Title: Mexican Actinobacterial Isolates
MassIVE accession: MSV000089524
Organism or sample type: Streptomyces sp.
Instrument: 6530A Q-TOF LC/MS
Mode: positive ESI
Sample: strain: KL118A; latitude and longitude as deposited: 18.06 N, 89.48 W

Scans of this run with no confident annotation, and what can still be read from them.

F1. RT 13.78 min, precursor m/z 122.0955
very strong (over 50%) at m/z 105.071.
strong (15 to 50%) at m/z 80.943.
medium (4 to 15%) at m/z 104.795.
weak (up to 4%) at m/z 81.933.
Ion formula probably C8H12N+.
Peaks: 105.071 C8H9+ (NH3 lost)

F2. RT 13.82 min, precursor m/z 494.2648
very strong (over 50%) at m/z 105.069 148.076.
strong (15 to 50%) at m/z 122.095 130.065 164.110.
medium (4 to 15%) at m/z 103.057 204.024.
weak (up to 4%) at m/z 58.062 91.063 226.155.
Ion formula probably C28H36N3O5+.
Peaks: 105.069 C8H9+; 122.095 C8H12N+; 130.065 C9H8N+; 148.076 C9H10NO+

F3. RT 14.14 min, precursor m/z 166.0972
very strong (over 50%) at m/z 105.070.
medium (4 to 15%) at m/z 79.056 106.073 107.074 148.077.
Tentative formulas, best first: C8H12N3O+ (score 0.12, explains 56%).

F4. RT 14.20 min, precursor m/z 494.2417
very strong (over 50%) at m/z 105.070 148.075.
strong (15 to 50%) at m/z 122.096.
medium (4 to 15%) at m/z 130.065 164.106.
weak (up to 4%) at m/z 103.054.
Tentative formulas, best first: C25H36NO9+ (score 0.12, explains 100%). Small ions: 122.096 C8H12N+.

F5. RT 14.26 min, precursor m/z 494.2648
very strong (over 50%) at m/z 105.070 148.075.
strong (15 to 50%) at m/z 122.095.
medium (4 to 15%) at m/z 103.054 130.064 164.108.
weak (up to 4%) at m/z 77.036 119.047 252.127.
Ion formula probably C28H36N3O5+.
Peaks: 103.054 C8H7+; 105.070 C8H9+; 122.095 C8H12N+; 130.064 C9H8N+; 148.075 C9H10NO+

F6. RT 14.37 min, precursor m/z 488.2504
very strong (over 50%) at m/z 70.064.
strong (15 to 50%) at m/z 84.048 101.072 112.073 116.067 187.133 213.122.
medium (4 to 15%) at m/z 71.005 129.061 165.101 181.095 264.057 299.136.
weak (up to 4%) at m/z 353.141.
Ion formula probably C24H34N5O6+.
Candidates for C24H33N5O6 [M+H]+, with the chance of each: NC(=O)CCC(N)C(=O)NC(Cc1ccccc1)C(=O)N1CCCC1C(=O)N1CCCC1C(=O)O (in silico), p=0.10; none of these, p=0.90
Peaks: 70.064 C4H8N+; 165.101 C9H13N2O+; 181.095 C9H13N2O2+; 187.133 C10H19O3+; 213.122 C10H17N2O3+

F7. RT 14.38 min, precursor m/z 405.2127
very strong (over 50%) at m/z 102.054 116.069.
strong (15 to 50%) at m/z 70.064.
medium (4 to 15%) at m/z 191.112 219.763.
Tentative formulas, best first: C20H29N4O5+ (score 0.12, explains 92%). Small ions: 116.069 C5H10NO2+, 102.054 C4H8NO2+, 70.064 C4H8N+.

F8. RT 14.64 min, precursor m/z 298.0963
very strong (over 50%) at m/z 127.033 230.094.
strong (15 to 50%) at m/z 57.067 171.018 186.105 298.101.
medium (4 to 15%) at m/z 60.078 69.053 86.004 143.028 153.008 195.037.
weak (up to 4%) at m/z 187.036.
No confident match or formula.

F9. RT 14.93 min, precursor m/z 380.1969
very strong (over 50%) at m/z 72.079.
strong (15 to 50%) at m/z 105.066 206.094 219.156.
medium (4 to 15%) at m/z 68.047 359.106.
Tentative formulas, best first: C22H26N3O3+ (score 0.61, explains 91%). The first would be C22H25N3O3 as [M+H]+. If C22H26N3O3+: main product ions: 206.094 C15H12N+, 105.066 C3H9N2O2+, 72.079 C4H10N+, 68.047 C4H6N+.

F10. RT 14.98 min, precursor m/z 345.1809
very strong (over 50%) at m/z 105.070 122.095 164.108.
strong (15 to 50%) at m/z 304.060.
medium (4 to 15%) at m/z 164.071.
Ion formula probably C19H25N2O4+.
Peaks: 105.070 C8H9+; 122.095 C8H12N+; 164.071 C9H10NO2+ (C10H15NO2 lost)

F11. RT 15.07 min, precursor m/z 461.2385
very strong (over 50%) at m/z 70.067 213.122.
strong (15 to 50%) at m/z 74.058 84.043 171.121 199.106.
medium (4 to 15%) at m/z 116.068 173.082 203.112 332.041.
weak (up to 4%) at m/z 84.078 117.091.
Small ions: 116.068 C5H10NO2+, 74.058 C3H8NO+.

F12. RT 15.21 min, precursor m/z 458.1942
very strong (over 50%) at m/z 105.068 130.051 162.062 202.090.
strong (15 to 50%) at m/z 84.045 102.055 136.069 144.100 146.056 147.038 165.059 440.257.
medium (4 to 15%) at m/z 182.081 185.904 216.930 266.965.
Small ions: 102.055 C4H8NO2+, 84.045 C4H6NO+.

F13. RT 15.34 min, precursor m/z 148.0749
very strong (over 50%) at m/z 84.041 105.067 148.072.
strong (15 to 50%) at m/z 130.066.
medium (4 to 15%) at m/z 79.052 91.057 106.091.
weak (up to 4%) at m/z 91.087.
Precursor loses HNCO to 105.067.

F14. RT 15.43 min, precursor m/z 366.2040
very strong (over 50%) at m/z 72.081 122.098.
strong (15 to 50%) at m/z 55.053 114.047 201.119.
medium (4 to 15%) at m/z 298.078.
Small ions: 72.081 C4H10N+, 55.053 C4H7+.

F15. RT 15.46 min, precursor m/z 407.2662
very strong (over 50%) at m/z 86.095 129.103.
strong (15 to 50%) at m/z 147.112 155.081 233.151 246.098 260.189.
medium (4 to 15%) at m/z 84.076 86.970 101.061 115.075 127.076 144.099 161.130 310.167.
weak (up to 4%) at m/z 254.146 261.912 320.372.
Small ions: 127.076 C7H11O2+, 86.095 C5H12N+.

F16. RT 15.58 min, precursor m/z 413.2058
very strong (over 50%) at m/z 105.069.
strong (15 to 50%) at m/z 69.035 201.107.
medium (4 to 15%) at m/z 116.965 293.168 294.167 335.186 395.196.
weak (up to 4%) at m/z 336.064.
Ion formula probably C21H30N2NaO5+. This ion alone may not settle the call.
Peaks: 69.035 C4H5O+; 105.069 C8H9+; 201.107 C8H18NaO4+; 293.168 C15H26NaO4+ (C6H4N2O lost); 335.186 C19H27O5+ (C2H3N2Na lost); 395.196 C21H28N2NaO4+ (H2O lost)

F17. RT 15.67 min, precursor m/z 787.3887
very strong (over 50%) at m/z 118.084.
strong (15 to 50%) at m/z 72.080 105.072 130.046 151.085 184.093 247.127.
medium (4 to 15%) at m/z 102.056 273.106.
Small ions: 118.084 C5H12NO2+, 102.056 C4H8NO2+, 72.080 C4H10N+.

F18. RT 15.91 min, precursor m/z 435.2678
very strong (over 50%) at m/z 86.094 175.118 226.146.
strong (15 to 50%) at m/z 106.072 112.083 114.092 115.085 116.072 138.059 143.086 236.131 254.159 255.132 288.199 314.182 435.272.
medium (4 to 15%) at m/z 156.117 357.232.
Small ions: 115.085 C5H11N2O+, 114.092 C6H12NO+.

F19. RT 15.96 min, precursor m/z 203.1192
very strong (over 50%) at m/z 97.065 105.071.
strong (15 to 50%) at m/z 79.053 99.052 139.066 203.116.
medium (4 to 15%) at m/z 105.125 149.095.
Ion formula probably C12H15N2O+.
Candidates for C12H14N2O [M+H]+, with the chance of each: 5-methyl-2-(2-phenylethyl)-4H-pyrazol-3-one, CC1=NN(CCc2ccccc2)C(=O)C1, p=0.14; none of these, p=0.86
Peaks: 79.053 C6H7+ (C6H8N2O lost); 97.065 C6H9O+ (C6H6N2 lost); 105.071 C8H9+ (C4H6N2O lost); 149.095 C10H13O+ (C2H2N2 lost); 203.116 C12H15N2O+ precursor

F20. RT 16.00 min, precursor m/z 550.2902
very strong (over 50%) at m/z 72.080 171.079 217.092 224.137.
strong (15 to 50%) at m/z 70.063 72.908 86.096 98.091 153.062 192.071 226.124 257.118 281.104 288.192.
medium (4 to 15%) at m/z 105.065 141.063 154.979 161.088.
Small ions: 86.096 C5H12N+, 72.080 C4H10N+, 70.063 C4H8N+.

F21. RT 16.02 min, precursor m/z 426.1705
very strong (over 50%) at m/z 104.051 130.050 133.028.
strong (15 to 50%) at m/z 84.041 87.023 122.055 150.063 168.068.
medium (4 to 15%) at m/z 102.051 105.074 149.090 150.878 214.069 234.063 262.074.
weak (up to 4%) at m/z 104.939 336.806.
Tentative formulas, best first: C19H28N3O6S+ (score 0.14, explains 86%). Small ions: 149.090 C5H13N2O3+.

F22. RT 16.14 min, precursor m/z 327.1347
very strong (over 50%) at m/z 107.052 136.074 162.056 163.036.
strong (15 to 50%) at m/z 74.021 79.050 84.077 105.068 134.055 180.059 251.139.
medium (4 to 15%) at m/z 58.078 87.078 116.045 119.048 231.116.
Likely formula C18H18N2O4 ([M+H]+, ion C18H19N2O4+).

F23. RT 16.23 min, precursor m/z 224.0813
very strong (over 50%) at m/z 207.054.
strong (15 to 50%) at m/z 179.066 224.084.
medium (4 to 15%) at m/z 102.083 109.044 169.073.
[M+H]+ of C13H9N3O; best candidate, uncertain: phenazine-1-carboxamide, NC(=O)c1cccc2nc3ccccc3nc12.
Candidates for C13H9N3O [M+H]+, with the chance of each: phenazine-1-carboxamide, NC(=O)c1cccc2nc3ccccc3nc12, p=0.69; none of these, p=0.31
Peaks: 207.054 C13H7N2O+ (NH3 lost)

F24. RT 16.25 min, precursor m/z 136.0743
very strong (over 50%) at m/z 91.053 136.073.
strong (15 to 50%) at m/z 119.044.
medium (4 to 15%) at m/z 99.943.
Ion formula probably C8H10NO+. This scan alone may not settle the call.
Peaks: 91.053 C7H7+ (CH3NO lost); 136.073 C8H10NO+ precursor

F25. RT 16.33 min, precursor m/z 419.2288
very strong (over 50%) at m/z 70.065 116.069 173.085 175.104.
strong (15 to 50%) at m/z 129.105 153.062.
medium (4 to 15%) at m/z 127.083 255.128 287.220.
Small ions: 116.069 C5H10NO2+, 70.065 C4H8N+.
